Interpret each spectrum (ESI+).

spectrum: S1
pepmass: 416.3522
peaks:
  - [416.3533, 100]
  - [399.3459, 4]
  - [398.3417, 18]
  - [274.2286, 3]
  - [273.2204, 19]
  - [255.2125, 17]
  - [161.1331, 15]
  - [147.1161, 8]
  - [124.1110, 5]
[M+H]+ of C27H45NO2; best candidate, uncertain: Tomatidine, CC1CCC2(NC1)OC1CC3C4CCC5CC(O)CCC5(C)C4CCC3(C)C1C2C. RT 273 s.

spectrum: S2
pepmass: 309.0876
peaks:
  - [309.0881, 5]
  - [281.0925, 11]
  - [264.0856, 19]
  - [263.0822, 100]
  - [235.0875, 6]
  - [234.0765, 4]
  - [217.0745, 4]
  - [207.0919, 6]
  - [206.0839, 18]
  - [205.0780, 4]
Likely Flazin, O=C(O)c1cc2c([nH]c3ccccc32)c(-c2ccc(CO)o2)n1 (C17H12N2O4, [M+H]+). Class: Harmala alkaloids. (p = 0.81). RT 275 s.
Chance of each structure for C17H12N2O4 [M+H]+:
- Flazin, O=C(O)c1cc2c([nH]c3ccccc32)c(-c2ccc(CO)o2)n1 (81%)
- other (19%)
Peak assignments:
- 309.0881 C17H13N2O4+ precursor
- 281.0925 C16H13N2O3+ (CO lost)
- 263.0822 C16H11N2O2+ (CH2O2 lost)
- 235.0875 C15H11N2O+ (C2H2O3 lost)
- 207.0919 C14H11N2+ (C3H2O4 lost)
- 206.0839 C14H10N2+•

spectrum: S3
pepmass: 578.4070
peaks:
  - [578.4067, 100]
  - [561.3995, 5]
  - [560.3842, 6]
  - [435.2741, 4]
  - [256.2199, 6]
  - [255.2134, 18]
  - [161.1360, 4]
Composition C33H56NO7+; not identified further. A better scan would help confirm this. RT 275 s.

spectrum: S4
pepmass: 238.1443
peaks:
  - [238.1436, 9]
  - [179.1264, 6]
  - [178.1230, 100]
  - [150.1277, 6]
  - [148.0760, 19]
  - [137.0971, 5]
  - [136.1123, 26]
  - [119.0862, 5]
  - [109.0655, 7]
Ion C13H20NO3+, likely [M+H]+ of C13H19NO3; structure open. (p = 0.86). RT 325 s.
Peak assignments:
- 238.1436 C13H20NO3+ precursor
- 178.1230 C11H16NO+ (C2H4O2 lost)
- 150.1277 C10H16N+ (C3H4O3 lost)
- 148.0760 C9H10NO+ (C4H10O2 lost)
- 137.0971 C9H13O+ (C4H7NO2 lost)
- 136.1123 C9H14N+ (C4H6O3 lost)
- 119.0862 C9H11+ (C4H9NO3 lost)
- 109.0655 C7H9O+ (C6H11NO2 lost)

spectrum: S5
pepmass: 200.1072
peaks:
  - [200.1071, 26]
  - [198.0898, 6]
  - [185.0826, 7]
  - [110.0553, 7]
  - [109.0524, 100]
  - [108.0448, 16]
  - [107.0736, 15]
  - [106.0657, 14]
[M+H]+ of C13H13NO; a weak lead is 3-(4-methylanilino)phenol, Cc1ccc(Nc2cccc(O)c2)cc1 or something close to it. Class: Benzene and substituted derivatives. (p = 0.50). RT 337 s.
Peak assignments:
- 200.1071 C13H14NO+ precursor
- 109.0524 C6H7NO+•
- 108.0448 C6H6NO+ (C7H8 lost)
- 107.0736 C7H9N+•
- 106.0657 C7H8N+ (C6H6O lost)

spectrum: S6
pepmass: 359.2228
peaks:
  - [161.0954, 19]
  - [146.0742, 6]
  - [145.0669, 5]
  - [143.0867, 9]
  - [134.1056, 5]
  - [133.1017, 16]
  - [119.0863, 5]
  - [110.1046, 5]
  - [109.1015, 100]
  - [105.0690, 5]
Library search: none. No confident formula. Low-mass fragments fit 133.1017 C10H13+, 109.1015 C8H13+. RT 347 s.

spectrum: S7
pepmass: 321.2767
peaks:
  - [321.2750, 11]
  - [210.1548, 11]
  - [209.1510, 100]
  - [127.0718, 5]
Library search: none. Tentative formulas, best first: C19H38NaO2+ (score 0.08, explains 68%). RT 364 s.

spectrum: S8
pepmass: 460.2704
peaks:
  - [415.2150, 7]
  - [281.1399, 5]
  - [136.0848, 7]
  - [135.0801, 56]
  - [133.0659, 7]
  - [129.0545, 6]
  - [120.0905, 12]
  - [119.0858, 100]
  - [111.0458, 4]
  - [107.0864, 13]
Best ion formula, uncertain: C26H38NO6+. A better scan would help confirm this. (p = 0.70). RT 378 s.
Peak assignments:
- 281.1399 C15H21O5+ (C11H17NO lost)
- 135.0801 C9H11O+
- 133.0659 C9H9O+
- 129.0545 C6H9O3+
- 119.0858 C9H11+
- 107.0864 C8H11+

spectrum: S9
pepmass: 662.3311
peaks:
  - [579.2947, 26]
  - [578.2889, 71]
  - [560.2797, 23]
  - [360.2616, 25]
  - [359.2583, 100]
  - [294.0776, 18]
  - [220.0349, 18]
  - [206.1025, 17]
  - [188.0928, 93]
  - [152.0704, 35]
Best ion formula, uncertain: C31H53NO12P+. (p = 0.67). RT 383 s.
Chance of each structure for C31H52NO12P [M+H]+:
- CCC=CCC=CCC=CCC=CCC=CCCCC(=O)OCC(O)COP(=O)(O)OCCNCC1(O)OCC(O)C(O)C1O (in silico) (11%)
- CCC=CCC=CCC=CCC=CCC=CCCCC(=O)OC(CO)COP(=O)(O)OCCNCC1(O)OCC(O)C(O)C1O (in silico) (5%)
- other (84%)
Peak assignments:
- 578.2889 C30H45NO8P+ (CH8O4 lost)
- 560.2797 C30H43NO7P+ (CH10O5 lost)
- 359.2583 C23H35O3+
- 294.0776 C17H12NO4+
- 206.1025 C8H16NO5+
- 188.0928 C8H14NO4+
- 152.0704 C8H10NO2+

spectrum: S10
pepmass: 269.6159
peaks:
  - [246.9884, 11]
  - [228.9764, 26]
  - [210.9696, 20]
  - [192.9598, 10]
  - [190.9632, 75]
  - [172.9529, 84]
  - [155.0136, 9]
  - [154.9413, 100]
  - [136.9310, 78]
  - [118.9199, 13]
Reads as inorganic or metal-containing ion. (p = 0.80). RT 391 s.

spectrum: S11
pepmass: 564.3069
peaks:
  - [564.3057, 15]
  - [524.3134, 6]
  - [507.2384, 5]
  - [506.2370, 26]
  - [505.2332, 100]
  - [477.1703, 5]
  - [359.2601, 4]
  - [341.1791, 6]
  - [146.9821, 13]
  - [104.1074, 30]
Likely the lipid LPC 20:5 (C28H48NO7P, [M+Na]+). (p = 0.73). RT 393 s.
Peak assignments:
- 505.2332 C25H39NaO7P+ (C3H9N lost)
- 359.2601 C23H35O3+
- 146.9821 C2H5NaO4P+
- 104.1074 C5H14NO+

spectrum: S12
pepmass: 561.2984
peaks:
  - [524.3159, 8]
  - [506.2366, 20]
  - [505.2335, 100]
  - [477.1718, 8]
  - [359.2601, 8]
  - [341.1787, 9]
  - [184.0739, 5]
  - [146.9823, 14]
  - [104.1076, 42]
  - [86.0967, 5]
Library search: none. No confident formula. Low-mass fragments fit 104.1076 C5H14NO+, 86.0967 C5H12N+. RT 393 s.

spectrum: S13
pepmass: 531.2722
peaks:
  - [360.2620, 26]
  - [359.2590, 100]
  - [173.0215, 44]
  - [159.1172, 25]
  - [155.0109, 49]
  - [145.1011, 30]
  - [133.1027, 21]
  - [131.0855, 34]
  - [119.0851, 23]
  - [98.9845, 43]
Tentatively the lipid LPG 20:5 (C26H43O9P, [M+H]+). (p = 0.59). RT 395 s.
Peak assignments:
- 359.2590 C23H35O3+ (C3H9O6P lost)
- 173.0215 C3H10O6P+
- 159.1172 C12H15+
- 155.0109 C3H8O5P+
- 145.1011 C11H13+
- 131.0855 C10H11+
- 119.0851 C9H11+
- 98.9845 H4O4P+

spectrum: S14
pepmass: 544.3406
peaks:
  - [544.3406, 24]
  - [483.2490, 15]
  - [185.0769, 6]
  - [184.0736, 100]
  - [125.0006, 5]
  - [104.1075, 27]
Likely the lipid LPC 20:4 (C28H50NO7P, [M+H]+). (p = 0.73). RT 410 s.
Peak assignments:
- 544.3406 C28H51NO7P+ precursor
- 184.0736 C5H15NO4P+
- 125.0006 C2H6O4P+
- 104.1075 C5H14NO+

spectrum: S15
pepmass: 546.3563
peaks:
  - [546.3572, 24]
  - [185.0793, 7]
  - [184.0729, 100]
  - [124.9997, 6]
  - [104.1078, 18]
Likely the lipid LPC 20:3 (C28H52NO7P, [M+H]+). (p = 0.73). RT 424 s.
Peak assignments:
- 546.3572 C28H53NO7P+ precursor
- 184.0729 C5H15NO4P+
- 124.9997 C2H6O4P+
- 104.1078 C5H14NO+

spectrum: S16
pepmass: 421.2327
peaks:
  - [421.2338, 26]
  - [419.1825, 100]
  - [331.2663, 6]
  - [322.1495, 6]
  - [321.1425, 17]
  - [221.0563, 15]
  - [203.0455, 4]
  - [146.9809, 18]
Composition C18H39NaO7P+; not identified further. A better scan would help confirm this. Much of the strong signal is not assigned to this ion. RT 439 s.

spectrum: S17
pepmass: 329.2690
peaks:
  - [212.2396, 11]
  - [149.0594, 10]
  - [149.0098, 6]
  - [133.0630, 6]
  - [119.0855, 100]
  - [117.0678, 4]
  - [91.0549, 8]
[M+H]+ of C19H36O4; a weak lead is 1,2-dihydroxyheptadec-16-en-4-yl acetate, C=CCCCCCCCCCCCC(CC(O)CO)OC(C)=O or something close to it. Class: Fatty Acyls. A better scan would help confirm this. (p = 0.65). RT 447 s.
Chance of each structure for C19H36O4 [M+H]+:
- Avocadene 1-acetate, C=CCCCCCCCCCCCC(O)CC(O)COC(C)=O (30%)
- 1,5-dihydroxyheptadec-16-en-3-yl acetate, C=CCCCCCCCCCCC(O)CC(CCO)OC(C)=O (10%)
- 1,2-dihydroxyheptadec-16-en-4-yl acetate, C=CCCCCCCCCCCCC(CC(O)CO)OC(C)=O (7%)
- [(3R,5R)-1,3-dihydroxyheptadec-16-en-5-yl] acetate, C=CCCCCCCCCCCC(CC(O)CCO)OC(C)=O (6%)
- 3,5-dihydroxyheptadec-16-enyl acetate, C=CCCCCCCCCCCC(O)CC(O)CCOC(C)=O (4%)
- other (43%)
Peak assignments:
- 119.0855 C9H11+
- 91.0549 C7H7+

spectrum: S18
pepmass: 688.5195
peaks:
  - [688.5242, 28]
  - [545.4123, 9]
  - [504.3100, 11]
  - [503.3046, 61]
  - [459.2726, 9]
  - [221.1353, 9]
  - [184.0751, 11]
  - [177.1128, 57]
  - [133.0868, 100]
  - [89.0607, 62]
Ion C34H74NO12+, likely [M+NH4]+ of C34H70O12; structure open. Class: Organooxygen compounds. (p = 0.86). RT 463 s.
Chance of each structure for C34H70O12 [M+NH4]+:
- CCCCCCCCCCCCOCCOCCOCCOCCOCCOCCOCCOCCOCCOCCOCCO (36%)
- CCCCCCCCCCC(C)OCCOCCOCCOCCOCCOCCOCCOCCOCCOCCOCCO (in silico) (4%)
- other (60%)
Peak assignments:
- 688.5242 C34H74NO12+ precursor
- 177.1128 C8H17O4+
- 133.0868 C6H13O3+
- 89.0607 C4H9O2+

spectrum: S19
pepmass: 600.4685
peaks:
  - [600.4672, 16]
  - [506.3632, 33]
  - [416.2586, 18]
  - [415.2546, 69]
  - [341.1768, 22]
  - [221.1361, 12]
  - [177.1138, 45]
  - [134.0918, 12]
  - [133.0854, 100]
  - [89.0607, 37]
[M+NH4]+ of C30H62O10; a weak lead is Polidocanol, CCCCCCCCCCCCOCCOCCOCCOCCOCCOCCOCCOCCOCCO or something close to it. A better scan would help confirm this. (p = 0.63). RT 464 s.
Chance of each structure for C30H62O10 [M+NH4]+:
- Polidocanol, CCCCCCCCCCCCOCCOCCOCCOCCOCCOCCOCCOCCOCCO (63%)
- CCCCCCOCCOCCOCCOCCOCCOCCOCCOCCOCCOCCCCCC (4%)
- CCCCCCCCOCCOCCOCCOCCOCCOCCOCCOCCOCCOCCCC (4%)
- CCCCCCCOCCOCCOCCOCCOCCOCCOCCOCCOCCOCCCCC (3%)
- other (26%)
Peak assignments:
- 600.4672 C30H66NO10+ precursor
- 415.2546 C18H39O10+ (C12H27N lost)
- 133.0854 C6H13O3+
- 89.0607 C4H9O2+

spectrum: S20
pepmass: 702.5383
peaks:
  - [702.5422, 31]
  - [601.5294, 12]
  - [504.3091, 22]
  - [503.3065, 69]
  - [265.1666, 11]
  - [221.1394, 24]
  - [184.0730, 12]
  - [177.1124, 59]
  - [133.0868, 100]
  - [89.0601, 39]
Best ion formula, uncertain: C35H76NO12+. (p = 0.63). RT 484 s.
Chance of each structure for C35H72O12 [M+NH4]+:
- CCCCCCCCCCCCCOCCOCCOCCOCCOCCOCCOCCOCCOCCOCCOCCO (26%)
- CCCCCCCCCCCC(C)OCCOCCOCCOCCOCCOCCOCCOCCOCCOCCOCCO (in silico) (4%)
- other (70%)
Peak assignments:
- 702.5422 C35H76NO12+ precursor
- 503.3065 C22H47O12+ (C13H29N lost)
- 221.1394 C10H21O5+
- 184.0730 C9H12O4+•
- 177.1124 C8H17O4+
- 133.0868 C6H13O3+
- 89.0601 C4H9O2+

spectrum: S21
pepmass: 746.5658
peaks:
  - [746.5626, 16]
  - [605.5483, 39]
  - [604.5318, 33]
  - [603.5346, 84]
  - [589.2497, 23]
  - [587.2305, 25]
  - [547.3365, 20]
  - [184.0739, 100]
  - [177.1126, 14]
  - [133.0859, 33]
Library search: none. No confident formula. Neutral losses: C2H8NO4P to 605.5483. Low-mass fragments fit 133.0859 C6H13O3+. RT 484 s.

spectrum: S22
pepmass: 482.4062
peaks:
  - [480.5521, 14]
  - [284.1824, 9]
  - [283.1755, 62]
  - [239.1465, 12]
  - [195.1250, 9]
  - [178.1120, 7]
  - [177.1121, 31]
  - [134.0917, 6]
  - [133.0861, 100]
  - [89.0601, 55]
Ion C25H56NO7+, likely [M+NH4]+ of C25H52O7; structure open. Class: Organooxygen compounds. (p = 0.88). RT 489 s.
Chance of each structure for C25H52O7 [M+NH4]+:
- CCCCCCCCCCCCCOCCOCCOCCOCCOCCOCCO (24%)
- CCCCCCCCCCCC(C)OCCOCCOCCOCCOCCOCCO (in silico) (8%)
- other (68%)
Peak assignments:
- 283.1755 C12H27O7+ (C13H29N lost)

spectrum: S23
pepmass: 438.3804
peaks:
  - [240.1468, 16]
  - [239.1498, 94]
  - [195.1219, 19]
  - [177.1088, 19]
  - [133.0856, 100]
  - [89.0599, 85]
Ion C23H52NO6+, likely [M+NH4]+ of C23H48O6; structure open. Class: Organooxygen compounds. (p = 0.90). RT 491 s.
Chance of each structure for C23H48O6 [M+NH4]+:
- 2-[2-[2-[2-(2-tridecoxyethoxy)ethoxy]ethoxy]ethoxy]ethanol, CCCCCCCCCCCCCOCCOCCOCCOCCOCCO (13%)
- CCCCCCCCCCCC(C)OCCOCCOCCOCCOCCO (in silico) (8%)
- CCCCCCCC(CCCCC)OCCOCCOCCOCCOCCO (3%)
- other (76%)
Peak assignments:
- 239.1498 C10H23O6+ (C13H29N lost)

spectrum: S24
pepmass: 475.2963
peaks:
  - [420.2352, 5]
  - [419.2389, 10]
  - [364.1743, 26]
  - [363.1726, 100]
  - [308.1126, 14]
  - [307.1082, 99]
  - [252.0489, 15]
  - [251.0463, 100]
Composition C28H44O4P+; not identified further. A better scan would help confirm this. RT 497 s.

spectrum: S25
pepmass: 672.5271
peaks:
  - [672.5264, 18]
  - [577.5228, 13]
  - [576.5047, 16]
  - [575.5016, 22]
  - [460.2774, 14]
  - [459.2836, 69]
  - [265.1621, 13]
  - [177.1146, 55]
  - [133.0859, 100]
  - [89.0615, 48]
Best ion formula, uncertain: C34H74NO11+. Class: Organooxygen compounds. A better scan would help confirm this. (p = 0.79). RT 507 s.
Peak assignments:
- 672.5264 C34H74NO11+ precursor
- 460.2774 C19H42NO11+
- 177.1146 C11H15NO+•
- 133.0859 C6H13O3+

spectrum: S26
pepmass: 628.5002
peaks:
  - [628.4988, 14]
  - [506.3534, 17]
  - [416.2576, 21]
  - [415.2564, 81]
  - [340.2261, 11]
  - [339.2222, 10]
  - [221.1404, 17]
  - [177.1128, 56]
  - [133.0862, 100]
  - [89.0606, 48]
Ion C32H70NO10+, likely [M+NH4]+ of C32H66O10; structure open. Class: Organooxygen compounds. (p = 0.74). RT 509 s.
Chance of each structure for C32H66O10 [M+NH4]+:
- CCCCCCCCCCCCCCOCCOCCOCCOCCOCCOCCOCCOCCOCCO (28%)
- CCCCCCCCCCCCC(C)OCCOCCOCCOCCOCCOCCOCCOCCOCCO (in silico) (4%)
- other (68%)
Peak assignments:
- 628.4988 C32H70NO10+ precursor
- 415.2564 C18H39O10+
- 340.2261 C19H32O5+•
- 177.1128 C8H17O4+
- 133.0862 C6H13O3+
- 89.0606 C4H9O2+

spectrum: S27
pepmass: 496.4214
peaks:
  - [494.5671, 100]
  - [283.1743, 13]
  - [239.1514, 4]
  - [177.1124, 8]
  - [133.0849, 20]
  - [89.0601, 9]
Ion C26H58NO7+, likely [M+NH4]+ of C26H54O7; structure open. Much of the strong signal is not assigned to this ion. RT 512 s.

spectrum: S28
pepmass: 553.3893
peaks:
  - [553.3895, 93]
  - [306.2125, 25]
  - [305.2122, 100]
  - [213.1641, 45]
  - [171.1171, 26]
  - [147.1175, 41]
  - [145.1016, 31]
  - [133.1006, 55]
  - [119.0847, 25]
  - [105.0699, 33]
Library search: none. No confident formula. Low-mass fragments fit 171.1171 C13H15+, 147.1175 C11H15+, 145.1016 C11H13+, 105.0699 C8H9+. RT 532 s.

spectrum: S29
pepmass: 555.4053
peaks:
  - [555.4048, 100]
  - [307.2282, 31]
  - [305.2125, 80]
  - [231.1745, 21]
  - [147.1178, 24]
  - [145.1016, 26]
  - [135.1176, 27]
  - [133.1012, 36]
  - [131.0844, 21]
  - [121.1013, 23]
Best ion formula, uncertain: C35H55O5+. RT 548 s.
Peak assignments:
- 555.4048 C35H55O5+ precursor
- 307.2282 C19H31O3+
- 305.2125 C19H29O3+
- 231.1745 C16H23O+
- 147.1178 C11H15+
- 145.1016 C11H13+
- 135.1176 C10H15+
- 133.1012 C10H13+
- 121.1013 C9H13+

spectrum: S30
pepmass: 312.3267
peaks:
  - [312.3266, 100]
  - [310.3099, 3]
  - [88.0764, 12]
Ion C20H42NO+, likely [M+H]+ of C20H41NO; structure open. (p = 0.88). RT 566 s.
Chance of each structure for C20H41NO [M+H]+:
- 4-hexadecylmorpholine, CCCCCCCCCCCCCCCCN1CCOCC1 (20%)
- other (80%)
Peak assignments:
- 312.3266 C20H42NO+ precursor
- 88.0764 C4H10NO+

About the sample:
Source given for the study: food metagenome
Acquired on: maXis
Material: food
Method: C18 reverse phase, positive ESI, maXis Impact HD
Extract: ethanol-water
Title: GFOP - Food - Plate1-26;28
